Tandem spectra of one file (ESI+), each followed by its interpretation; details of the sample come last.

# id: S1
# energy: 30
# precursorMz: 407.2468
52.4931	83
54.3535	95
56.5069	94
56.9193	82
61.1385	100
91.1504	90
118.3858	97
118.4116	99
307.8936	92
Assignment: Tentative composition C19H36NO8+. The selected precursor is its M+1 isotope peak. It comes off at 29.0 min.

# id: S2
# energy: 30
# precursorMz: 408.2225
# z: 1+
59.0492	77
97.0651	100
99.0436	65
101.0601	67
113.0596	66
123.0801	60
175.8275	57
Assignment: Tentative composition C18H34NO9+. This ion alone may not settle the call. The spectrum may be mixed. It comes off at 29.1 min.
Peak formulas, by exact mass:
  m/z 123.0801 C8H11O+
  m/z 113.0596 C6H9O2+
  m/z 101.0601 C5H9O2+
  m/z 99.0436 C5H7O2+
  m/z 97.0651 C6H9O+
  m/z 59.0492 C3H7O+

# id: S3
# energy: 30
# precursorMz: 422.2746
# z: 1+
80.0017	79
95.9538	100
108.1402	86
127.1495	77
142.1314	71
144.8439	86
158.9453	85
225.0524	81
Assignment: Tentative composition C20H40NO8+. This ion alone may not settle the call. Some main peaks are unassigned, so the spectrum may be mixed. It comes off at 29.2 min.

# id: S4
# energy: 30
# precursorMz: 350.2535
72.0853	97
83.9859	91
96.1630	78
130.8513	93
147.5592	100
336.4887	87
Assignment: Tentative composition C17H36NO6+. A better scan would help confirm this. Some main peaks are unassigned, so the spectrum may be mixed. The spectrum may be mixed. It comes off at 29.3 min.

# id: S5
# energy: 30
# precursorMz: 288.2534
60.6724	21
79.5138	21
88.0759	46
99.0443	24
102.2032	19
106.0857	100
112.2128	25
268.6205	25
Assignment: Likely formula C16H33NO3 ([M+H]+, ion C16H34NO3+). The spectrum may be mixed. It comes off at 29.3 min.
Structure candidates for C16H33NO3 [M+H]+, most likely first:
  Lauryl diethanolamide, CCCCCCCCCCCC(=O)N(CCO)CCO (0.32)
  something else (0.68)
Peak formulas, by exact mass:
  m/z 106.0857 C4H12NO2+
  m/z 99.0443 C5H7O2+
  m/z 88.0759 C4H10NO+

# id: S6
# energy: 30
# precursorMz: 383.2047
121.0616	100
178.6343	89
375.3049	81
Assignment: Tentative composition C18H32NaO7+. This ion alone may not settle the call. The spectrum may be mixed. It comes off at 29.3 min.

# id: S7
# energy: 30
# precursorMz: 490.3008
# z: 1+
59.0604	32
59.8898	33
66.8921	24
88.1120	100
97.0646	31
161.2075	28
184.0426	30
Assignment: Low-mass fragments fit 97.0646 C6H9O+, 88.1120 C5H14N+, 59.0604 C2H7N2+. No confident formula. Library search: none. The spectrum may be mixed. It comes off at 29.4 min.

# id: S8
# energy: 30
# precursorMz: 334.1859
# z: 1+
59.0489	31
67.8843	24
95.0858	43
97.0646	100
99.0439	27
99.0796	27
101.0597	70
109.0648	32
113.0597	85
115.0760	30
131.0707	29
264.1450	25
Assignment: Likely formula C15H24O7 ([M+NH4]+, ion C15H28NO7+). It comes off at 29.5 min.
Peak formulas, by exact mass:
  m/z 131.0707 C6H11O3+
  m/z 115.0760 C6H11O2+
  m/z 113.0597 C6H9O2+
  m/z 109.0648 C7H9O+
  m/z 101.0597 C5H9O2+
  m/z 99.0796 C6H11O+
  m/z 99.0439 C5H7O2+
  m/z 97.0646 C6H9O+
  m/z 95.0858 C7H11+
  m/z 59.0489 C3H7O+

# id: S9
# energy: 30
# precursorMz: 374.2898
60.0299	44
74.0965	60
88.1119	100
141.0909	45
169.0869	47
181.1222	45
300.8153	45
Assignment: Tentative composition C20H40NO5+. The spectrum may be mixed. It comes off at 29.6 min.
Peak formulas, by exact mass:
  m/z 181.1222 C11H17O2+
  m/z 141.0909 C8H13O2+
  m/z 88.1119 C5H14N+
  m/z 74.0965 C4H12N+

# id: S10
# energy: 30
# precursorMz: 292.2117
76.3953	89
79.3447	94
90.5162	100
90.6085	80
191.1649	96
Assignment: Tentative composition C14H30NO5+. This ion alone may not settle the call. Some main peaks are unassigned, so the spectrum may be mixed. The spectrum may be mixed. It comes off at 29.7 min.

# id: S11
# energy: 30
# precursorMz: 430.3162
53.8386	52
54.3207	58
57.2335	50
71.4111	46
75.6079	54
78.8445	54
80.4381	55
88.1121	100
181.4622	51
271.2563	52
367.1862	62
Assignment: Tentative composition C23H44NO6+. A better scan would help confirm this. Some main peaks are unassigned, so the spectrum may be mixed. The spectrum may be mixed. It comes off at 29.8 min.

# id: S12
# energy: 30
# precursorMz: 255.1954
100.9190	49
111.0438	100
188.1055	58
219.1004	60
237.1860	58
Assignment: Tentative composition C15H27O3+. Some main peaks are unassigned, so the spectrum may be mixed. The spectrum may be mixed. It comes off at 29.8 min.

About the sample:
Species: Caenorhabditis elegans
Instrument: Thermo Orbitrap ID-X Tribrid
Study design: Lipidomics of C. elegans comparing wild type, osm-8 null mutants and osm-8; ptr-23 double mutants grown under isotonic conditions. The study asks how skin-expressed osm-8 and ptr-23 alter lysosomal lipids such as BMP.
Medium: NGM plates with OP50, 51 mM NaCl
Time: day 1 adult
Material: whole worms (day 1 adults)
Genotype: wild type
Method: positive mode lipidomics, C18
Data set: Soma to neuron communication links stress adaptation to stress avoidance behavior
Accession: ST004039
